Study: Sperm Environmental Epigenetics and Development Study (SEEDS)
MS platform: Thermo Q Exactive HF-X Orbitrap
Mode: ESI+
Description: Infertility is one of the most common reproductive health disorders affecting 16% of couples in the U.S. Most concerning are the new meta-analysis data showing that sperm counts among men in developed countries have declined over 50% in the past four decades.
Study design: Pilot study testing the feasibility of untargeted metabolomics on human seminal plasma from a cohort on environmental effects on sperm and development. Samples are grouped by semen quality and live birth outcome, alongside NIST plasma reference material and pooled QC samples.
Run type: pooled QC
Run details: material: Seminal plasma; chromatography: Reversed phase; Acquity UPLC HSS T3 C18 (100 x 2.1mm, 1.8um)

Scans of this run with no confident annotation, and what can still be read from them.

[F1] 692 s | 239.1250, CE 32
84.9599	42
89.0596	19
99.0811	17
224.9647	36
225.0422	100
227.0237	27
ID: Reads as metal adduct ion. The spectrum may be mixed.

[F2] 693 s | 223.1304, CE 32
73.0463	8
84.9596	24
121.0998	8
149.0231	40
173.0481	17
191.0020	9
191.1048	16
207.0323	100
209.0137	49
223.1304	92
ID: Reads as siloxane background ion. The spectrum may be mixed.

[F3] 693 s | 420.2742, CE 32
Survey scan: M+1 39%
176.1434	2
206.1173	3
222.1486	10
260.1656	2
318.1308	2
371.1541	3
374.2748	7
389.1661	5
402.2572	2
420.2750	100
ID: Ion formula probably C24H38NO5+.

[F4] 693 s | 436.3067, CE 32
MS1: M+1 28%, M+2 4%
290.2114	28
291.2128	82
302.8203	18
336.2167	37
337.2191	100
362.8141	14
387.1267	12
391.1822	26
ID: Ion formula C25H42NO5+; adduct and structure open. This scan alone may not settle the call.

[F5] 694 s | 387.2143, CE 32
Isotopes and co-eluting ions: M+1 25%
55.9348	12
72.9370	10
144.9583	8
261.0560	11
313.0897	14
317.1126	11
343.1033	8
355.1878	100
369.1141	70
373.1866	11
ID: Ion formula probably C21H32NaO5+.

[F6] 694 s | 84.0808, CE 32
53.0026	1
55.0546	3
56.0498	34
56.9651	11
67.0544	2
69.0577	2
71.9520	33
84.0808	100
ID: Ion formula C5H10N+; adduct and structure open. This scan alone may not settle the call. The spectrum may be mixed.

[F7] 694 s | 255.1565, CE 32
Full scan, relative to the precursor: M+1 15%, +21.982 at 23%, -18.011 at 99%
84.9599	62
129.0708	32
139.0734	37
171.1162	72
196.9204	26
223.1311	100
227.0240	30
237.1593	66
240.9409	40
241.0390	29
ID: Neutral losses: CH4O to 223.1311.

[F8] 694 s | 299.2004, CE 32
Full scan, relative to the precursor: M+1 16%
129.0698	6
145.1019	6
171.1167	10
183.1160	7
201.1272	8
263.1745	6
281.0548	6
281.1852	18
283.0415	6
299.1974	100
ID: Fragments with one fitting formula: 171.1167 C13H15+, 145.1019 C11H13+, 129.0698 C10H9+.

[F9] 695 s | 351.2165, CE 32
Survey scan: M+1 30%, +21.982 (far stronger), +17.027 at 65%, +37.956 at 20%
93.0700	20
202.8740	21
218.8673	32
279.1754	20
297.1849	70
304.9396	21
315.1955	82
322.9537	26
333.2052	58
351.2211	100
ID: Candidate ion formulas, none certain: C20H31O5+, score 0.95. Top candidate: [M+H]+ of C20H30O5. If C20H31O5+: assigned ions: 333.2052 C20H29O4+, 315.1955 C20H27O3+, 297.1849 C20H25O2+, 279.1754 C20H23O+, 93.0700 C7H9+. Neutral losses: H2O to 333.2052, 2 H2O to 315.1955, 3 H2O to 297.1849.

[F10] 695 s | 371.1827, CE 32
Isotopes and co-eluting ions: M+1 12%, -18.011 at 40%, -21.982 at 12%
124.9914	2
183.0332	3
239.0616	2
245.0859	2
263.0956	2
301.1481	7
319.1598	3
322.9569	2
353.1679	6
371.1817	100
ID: Ion formula probably C20H28NaO5+. This scan alone may not settle the call.

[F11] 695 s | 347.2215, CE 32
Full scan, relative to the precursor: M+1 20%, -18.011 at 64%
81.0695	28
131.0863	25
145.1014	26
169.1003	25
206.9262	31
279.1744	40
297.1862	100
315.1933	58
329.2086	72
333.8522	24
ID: Ion formula C21H31O4+; adduct and structure open.

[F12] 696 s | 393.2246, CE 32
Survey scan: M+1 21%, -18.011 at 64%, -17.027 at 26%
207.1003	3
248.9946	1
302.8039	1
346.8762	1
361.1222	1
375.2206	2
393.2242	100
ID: Ion formula C20H34NaO6+; adduct and structure open. This scan alone may not settle the call.

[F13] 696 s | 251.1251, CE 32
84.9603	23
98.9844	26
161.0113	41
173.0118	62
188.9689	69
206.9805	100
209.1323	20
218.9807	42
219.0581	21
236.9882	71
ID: Ion formula probably C12H20NaO4+. Another ion of the same compound would help confirm this. The spectrum may be mixed.

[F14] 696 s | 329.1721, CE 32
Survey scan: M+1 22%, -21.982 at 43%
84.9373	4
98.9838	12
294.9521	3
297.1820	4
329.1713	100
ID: Ion formula probably C18H26NaO4+. This scan alone may not settle the call.

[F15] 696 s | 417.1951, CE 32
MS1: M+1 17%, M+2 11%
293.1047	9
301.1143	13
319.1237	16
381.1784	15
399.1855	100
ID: Candidate ion formulas, none certain: C16H33O12+, score 0.47; C21H29N4O3S+, score 0.16. Neutral losses: H2O to 399.1855.

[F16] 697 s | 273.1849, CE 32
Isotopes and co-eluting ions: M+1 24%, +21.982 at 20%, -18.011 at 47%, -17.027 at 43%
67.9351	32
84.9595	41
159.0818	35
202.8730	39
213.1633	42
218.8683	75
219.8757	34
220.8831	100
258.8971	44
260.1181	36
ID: Ion formula C18H25O2+; adduct and structure open. This scan alone may not settle the call. Much of the strong signal is not assigned to this ion.

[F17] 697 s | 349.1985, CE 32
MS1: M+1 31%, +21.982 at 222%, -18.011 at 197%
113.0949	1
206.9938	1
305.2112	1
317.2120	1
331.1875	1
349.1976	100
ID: Ion formula probably C18H30NaO5+. This scan alone may not settle the call.

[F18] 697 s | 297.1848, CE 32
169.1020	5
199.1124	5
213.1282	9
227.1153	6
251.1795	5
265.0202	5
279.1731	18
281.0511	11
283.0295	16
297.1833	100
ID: No confident match or formula. The spectrum may be mixed.

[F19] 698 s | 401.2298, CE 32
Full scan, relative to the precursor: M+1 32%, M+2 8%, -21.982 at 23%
83.0857	12	C6H11+
97.1008	5	C7H13+
111.0803	4	C7H11O+
125.0961	9	C8H13O+
157.0862	6	C8H13O3+
175.0957	6	C8H15O4+
189.1130	7	C9H17O4+
227.1289	4	C12H19O4+
383.2125	4
401.2294	100	C22H34NaO5+ (precursor)
ID: Ion formula probably C22H34NaO5+. This scan alone may not settle the call.
Chance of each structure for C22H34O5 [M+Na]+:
8-iso-16-cyclohexyl-tetranor Prostaglandin E2, O=C(O)CCCC=CCC1C(=O)CC(O)C1C=CC(O)CC1CCCCC1: 0.09
CC(C)=CCCC(C)(O)C=CC1C(O)CC(=O)C1CC=CCCCC(=O)O: 0.03
other: 0.88

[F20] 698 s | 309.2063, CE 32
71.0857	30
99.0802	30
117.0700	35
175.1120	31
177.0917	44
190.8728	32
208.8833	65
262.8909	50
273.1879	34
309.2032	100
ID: Ion formula probably C18H29O4+. The spectrum may be mixed.

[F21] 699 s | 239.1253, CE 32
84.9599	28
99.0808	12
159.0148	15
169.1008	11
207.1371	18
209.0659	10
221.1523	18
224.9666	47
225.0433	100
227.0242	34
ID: Reads as siloxane background ion. The spectrum may be mixed.

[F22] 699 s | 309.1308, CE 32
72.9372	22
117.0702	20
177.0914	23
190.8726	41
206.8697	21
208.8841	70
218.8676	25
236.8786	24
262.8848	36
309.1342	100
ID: Fragments with one fitting formula: 117.0702 C9H9+. The spectrum may be mixed.

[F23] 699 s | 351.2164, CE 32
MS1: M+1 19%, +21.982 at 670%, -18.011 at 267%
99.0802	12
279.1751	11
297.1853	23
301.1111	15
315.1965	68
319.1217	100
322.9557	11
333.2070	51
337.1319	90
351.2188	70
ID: Ion C20H31O5+, likely [M+H]+ of C20H30O5; structure open.

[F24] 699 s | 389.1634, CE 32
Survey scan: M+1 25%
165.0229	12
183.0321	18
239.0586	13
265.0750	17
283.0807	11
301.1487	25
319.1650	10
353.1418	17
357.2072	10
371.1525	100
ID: Reads as metal adduct ion.

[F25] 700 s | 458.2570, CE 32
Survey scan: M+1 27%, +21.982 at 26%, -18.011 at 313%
131.0864	19	C10H11+
148.0428	37	C5H10NO2S+
171.1175	16	C13H15+
187.1122	16	C13H15O+
199.1123	15	C14H15O+
257.1903	15	C18H25O+
275.2011	50	C18H27O2+
283.2053	28	C20H27O+
301.2163	100	C20H29O2+
440.2462	16	C23H38NO5S+ (H2O lost)
ID: Ion C23H40NO6S+, likely [M+H]+ of C23H39NO6S; structure open.
Chance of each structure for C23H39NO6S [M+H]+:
eLTB3, CCCCCC=CCC(O)CC=CC=CC(SCC(N)C(=O)O)C(O)CCCC(=O)O: 0.10
other: 0.90

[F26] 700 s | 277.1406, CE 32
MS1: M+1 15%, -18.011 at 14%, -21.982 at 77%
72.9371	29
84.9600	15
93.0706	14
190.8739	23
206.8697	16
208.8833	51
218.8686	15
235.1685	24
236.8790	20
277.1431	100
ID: Reads as inorganic or metal-containing ion.

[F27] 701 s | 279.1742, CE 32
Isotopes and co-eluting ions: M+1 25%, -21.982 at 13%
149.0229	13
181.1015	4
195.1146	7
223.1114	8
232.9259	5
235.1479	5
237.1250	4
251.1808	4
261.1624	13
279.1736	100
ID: Ion formula C20H23O+; adduct and structure open. Another ion of the same compound would help confirm this.

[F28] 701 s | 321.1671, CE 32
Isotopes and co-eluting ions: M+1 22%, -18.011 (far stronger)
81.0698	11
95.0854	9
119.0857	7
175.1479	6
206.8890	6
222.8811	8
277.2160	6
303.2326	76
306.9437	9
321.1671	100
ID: Ion formula probably C16H26NaO5+. This scan alone may not settle the call.

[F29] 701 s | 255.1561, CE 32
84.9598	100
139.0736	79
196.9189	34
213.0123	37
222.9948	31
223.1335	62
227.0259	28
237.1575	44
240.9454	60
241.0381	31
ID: Unknown. The spectrum may be mixed.

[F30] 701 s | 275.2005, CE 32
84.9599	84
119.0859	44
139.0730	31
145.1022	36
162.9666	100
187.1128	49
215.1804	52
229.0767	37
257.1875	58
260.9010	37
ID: Ion formula C18H27O2+; adduct and structure open. This scan alone may not settle the call. The spectrum may be mixed.

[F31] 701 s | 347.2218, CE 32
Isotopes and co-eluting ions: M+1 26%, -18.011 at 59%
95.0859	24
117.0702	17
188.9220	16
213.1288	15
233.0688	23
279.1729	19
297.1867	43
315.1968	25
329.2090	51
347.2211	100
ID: Ion formula C21H31O4+; adduct and structure open.

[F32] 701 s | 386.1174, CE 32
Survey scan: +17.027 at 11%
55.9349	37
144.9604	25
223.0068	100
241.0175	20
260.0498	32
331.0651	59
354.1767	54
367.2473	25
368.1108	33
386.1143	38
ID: Reads as iron adduct ion (FeC17H29NO3Cl+). This scan alone may not settle the call.

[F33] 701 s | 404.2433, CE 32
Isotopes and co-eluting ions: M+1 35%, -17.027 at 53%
206.0801	3
207.0880	3
220.0973	6	C12H14NO3+
221.1047	11	C12H15NO3+•
234.1126	7	C13H16NO3+
277.1673	9	C16H23NO3+•
368.1182	4
386.1272	5
386.2310	3
404.2427	100	C23H34NO5+ (precursor)
ID: Ion C23H34NO5+, likely [M+H]+ of C23H33NO5; structure open.

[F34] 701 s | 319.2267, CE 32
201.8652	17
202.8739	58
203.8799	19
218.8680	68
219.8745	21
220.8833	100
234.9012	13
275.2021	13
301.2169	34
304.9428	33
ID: Neutral losses: H2O to 301.2169. The spectrum may be mixed.
